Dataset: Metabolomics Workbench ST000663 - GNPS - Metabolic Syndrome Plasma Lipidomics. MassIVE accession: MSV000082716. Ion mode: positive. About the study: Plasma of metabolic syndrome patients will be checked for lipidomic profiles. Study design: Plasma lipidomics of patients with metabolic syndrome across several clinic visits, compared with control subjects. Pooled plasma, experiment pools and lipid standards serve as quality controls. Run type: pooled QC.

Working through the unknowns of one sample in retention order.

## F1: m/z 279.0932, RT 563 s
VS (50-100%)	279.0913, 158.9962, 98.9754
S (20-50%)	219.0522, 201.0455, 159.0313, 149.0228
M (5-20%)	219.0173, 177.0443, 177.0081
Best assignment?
Ion formula C18H16OP+; adduct and structure open. Much of the strong signal is not assigned to this ion.

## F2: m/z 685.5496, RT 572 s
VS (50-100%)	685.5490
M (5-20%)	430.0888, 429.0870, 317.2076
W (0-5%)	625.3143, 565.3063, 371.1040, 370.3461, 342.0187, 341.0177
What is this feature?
Tentative composition C45H74NaO3+. This scan alone may not settle the call.

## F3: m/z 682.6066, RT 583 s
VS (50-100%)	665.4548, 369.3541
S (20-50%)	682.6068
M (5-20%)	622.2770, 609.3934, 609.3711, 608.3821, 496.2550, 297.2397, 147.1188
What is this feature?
Tentative composition C45H80NO3+. This scan alone may not settle the call.

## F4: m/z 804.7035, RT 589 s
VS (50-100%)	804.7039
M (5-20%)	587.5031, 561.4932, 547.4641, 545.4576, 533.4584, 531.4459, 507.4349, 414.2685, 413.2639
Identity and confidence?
Ion formula C50H94NO6+; adduct and structure open.

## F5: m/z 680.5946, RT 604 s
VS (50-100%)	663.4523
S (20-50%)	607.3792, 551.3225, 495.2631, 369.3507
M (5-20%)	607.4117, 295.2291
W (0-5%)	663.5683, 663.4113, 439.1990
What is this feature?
Ion formula C45H78NO3+; adduct and structure open. This scan alone may not settle the call. Much of the strong signal is not assigned to this ion.

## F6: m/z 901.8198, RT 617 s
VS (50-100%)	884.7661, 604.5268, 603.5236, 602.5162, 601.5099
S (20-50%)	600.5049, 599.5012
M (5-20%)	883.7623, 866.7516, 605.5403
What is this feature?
Tentative composition C58H109O6+. Another ion of the same compound would help confirm this.

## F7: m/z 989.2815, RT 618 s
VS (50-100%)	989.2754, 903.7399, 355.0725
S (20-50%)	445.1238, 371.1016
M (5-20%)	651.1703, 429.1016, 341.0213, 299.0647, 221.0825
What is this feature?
Reads as siloxane background ion. This scan alone may not settle the call. Estimated probability 0.93.

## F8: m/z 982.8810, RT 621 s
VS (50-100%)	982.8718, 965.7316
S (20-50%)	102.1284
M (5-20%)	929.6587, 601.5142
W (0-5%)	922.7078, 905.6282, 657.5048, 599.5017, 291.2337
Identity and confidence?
Tentative composition C63H116NO6+.

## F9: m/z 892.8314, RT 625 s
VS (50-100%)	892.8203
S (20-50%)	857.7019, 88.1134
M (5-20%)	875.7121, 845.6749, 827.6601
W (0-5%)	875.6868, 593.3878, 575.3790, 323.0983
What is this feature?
Ion formula C56H110NO6+; adduct and structure open. This scan alone may not settle the call.

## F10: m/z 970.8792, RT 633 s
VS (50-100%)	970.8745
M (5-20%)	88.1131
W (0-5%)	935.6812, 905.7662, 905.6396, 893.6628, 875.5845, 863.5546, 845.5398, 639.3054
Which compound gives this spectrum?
Tentative composition C62H116NO6+.

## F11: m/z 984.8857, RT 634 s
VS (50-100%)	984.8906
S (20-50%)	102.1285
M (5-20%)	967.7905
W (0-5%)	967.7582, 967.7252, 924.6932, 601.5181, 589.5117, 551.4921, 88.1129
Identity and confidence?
Tentative composition C63H118NO6+. This scan alone may not settle the call.

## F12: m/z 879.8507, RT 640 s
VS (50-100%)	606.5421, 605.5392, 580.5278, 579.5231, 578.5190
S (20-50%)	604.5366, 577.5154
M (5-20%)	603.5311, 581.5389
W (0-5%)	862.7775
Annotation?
Tentative composition C56H112NO5+. What was isolated is the M+1 isotope of that ion.

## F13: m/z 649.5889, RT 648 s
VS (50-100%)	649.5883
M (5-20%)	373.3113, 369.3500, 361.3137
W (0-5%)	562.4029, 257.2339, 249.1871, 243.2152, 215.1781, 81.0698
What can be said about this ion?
A weak lead: CE 18:2, C45H76O2, [M+H]+. This scan alone may not settle the call. Estimated probability 0.64.
Annotated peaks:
649.5883 = precursor
373.3113 = C25H41O2+
369.3500 = C27H45+
215.1781 = C16H23+
81.0698 = C6H9+

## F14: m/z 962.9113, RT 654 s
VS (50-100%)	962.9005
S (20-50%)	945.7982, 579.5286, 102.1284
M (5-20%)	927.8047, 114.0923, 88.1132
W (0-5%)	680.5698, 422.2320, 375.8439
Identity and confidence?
Tentative composition C61H120NO6+. This scan alone may not settle the call.

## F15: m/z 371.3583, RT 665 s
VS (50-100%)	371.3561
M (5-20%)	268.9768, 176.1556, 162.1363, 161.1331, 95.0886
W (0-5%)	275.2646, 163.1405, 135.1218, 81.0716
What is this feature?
Fragments with one fitting formula: 161.1331 C12H17+.

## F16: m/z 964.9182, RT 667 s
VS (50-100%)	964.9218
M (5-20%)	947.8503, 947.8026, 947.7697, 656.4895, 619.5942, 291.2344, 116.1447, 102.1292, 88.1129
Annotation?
Tentative composition C61H120NO6+. What was isolated is the M+2 isotope of that ion.

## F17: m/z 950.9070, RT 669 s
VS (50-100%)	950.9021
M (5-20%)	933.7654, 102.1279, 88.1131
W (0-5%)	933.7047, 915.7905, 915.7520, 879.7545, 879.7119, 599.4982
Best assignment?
Fragments with one fitting formula: 102.1279 C6H16N+, 88.1131 C5H14N+.

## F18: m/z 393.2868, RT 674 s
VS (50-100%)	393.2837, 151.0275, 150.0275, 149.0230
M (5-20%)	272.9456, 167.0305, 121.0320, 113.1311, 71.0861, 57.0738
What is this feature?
Fragments with one fitting formula: 113.1311 C8H17+, 71.0861 C5H11+.

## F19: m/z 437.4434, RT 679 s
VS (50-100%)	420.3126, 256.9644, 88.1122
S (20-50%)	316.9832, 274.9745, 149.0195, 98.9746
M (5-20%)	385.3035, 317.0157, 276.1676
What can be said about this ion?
Fragments with one fitting formula: 88.1122 C5H14N+.

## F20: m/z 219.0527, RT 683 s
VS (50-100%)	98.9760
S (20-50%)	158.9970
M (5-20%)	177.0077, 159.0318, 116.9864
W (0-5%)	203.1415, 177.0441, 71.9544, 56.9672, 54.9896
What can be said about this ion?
Reads as metal adduct ion. Estimated probability 0.60.

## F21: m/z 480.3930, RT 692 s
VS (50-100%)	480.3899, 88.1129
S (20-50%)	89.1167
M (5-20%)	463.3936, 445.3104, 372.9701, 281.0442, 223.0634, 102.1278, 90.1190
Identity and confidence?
Fragments with one fitting formula: 102.1278 C6H16N+, 88.1129 C5H14N+.

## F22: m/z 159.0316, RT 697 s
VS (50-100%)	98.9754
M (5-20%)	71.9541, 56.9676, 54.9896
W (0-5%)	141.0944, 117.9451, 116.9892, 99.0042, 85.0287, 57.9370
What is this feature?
Reads as inorganic or metal-containing ion. Estimated probability 0.80.

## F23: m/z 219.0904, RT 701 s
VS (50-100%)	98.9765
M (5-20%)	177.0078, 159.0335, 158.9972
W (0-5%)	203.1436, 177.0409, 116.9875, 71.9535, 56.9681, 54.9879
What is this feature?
Reads as metal adduct ion. Estimated probability 0.71.

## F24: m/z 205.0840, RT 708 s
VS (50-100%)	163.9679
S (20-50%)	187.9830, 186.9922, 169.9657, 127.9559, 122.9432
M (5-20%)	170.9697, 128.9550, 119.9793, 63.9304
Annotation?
Reads as inorganic or metal-containing ion. Estimated probability 0.80.

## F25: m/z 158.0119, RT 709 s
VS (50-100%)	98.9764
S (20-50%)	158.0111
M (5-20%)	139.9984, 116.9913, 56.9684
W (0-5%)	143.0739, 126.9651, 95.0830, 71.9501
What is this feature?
Reads as inorganic or metal-containing ion. Estimated probability 0.80.

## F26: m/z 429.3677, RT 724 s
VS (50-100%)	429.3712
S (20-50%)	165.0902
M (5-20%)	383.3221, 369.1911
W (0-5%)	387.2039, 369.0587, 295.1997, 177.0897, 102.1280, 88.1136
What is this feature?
Tentative composition C29H49O2+. This scan alone may not settle the call.

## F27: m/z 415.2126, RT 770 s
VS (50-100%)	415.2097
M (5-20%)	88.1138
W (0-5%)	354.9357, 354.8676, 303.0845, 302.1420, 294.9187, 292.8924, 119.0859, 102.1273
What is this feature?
Fragments with one fitting formula: 119.0859 C9H11+, 102.1273 C6H16N+.

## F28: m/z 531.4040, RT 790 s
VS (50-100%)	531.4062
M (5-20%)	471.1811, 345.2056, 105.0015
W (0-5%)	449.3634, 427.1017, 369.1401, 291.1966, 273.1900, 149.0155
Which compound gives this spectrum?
Tentative composition C33H55O5+. This spectrum alone may not be enough to confirm it.

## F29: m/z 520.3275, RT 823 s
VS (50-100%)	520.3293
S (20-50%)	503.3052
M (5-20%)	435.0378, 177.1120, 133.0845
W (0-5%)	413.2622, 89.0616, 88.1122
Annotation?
Fragments with one fitting formula: 88.1122 C5H14N+. Formula candidates: C26H50NO7S+ 0.09.

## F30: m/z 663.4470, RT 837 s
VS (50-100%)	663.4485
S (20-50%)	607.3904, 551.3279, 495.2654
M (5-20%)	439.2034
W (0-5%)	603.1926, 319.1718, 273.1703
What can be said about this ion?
Tentative composition C42H64O4P+. This scan alone may not settle the call. Estimated probability 0.55.
Ranked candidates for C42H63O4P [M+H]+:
Tris(2,4-di-tert-butylphenyl)phosphate, CC(C)(C)c1ccc(OP(=O)(Oc2ccc(C(C)(C)C)cc2C(C)(C)C)Oc2ccc(C(C)(C)C)cc2C(C)(C)C)c(C(C)(C)C)c1 (0.18)
tris(3,5-ditert-butylphenyl) phosphate, CC(C)(C)c1cc(OP(=O)(Oc2cc(C(C)(C)C)cc(C(C)(C)C)c2)Oc2cc(C(C)(C)C)cc(C(C)(C)C)c2)cc(C(C)(C)C)c1 (0.03)
not listed (0.79)
Annotated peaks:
663.4485 = precursor
607.3904 = C38H56O4P+ (C4H8 lost)
551.3279 = C34H48O4P+ (C8H16 lost)
495.2654 = C30H40O4P+ (C12H24 lost)
439.2034 = C26H32O4P+

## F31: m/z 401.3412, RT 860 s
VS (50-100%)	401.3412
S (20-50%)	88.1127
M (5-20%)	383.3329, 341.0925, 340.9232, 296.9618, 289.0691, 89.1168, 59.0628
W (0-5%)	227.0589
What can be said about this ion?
Neutral losses: H2O to 383.3329. Fragments with one fitting formula: 88.1127 C5H14N+.

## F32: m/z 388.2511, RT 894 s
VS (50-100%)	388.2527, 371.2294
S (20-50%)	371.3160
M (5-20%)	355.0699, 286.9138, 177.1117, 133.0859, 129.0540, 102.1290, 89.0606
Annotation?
Tentatively Octaethylene glycol, OCCOCCOCCOCCOCCOCCOCCOCCO or a related isomer (C16H34O9, [M+NH4]+). This scan alone may not settle the call. Estimated probability 0.55.
Ranked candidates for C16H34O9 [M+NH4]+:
Octaethylene glycol, OCCOCCOCCOCCOCCOCCOCCOCCO (0.42)
not listed (0.58)
Annotated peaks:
388.2527 = precursor
371.2294 = C16H35O9+ (NH3 lost)
177.1117 = C8H17O4+
133.0859 = C6H13O3+
129.0540 = C6H9O3+
89.0606 = C4H9O2+

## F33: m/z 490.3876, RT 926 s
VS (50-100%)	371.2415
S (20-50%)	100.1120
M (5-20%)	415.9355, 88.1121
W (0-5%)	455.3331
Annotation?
Fragments with one fitting formula: 100.1120 C6H14N+, 88.1121 C5H14N+.

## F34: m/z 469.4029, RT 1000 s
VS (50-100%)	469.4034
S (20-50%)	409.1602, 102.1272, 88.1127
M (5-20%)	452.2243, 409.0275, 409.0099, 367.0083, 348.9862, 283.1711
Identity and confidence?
Fragments with one fitting formula: 102.1272 C6H16N+, 88.1127 C5H14N+.
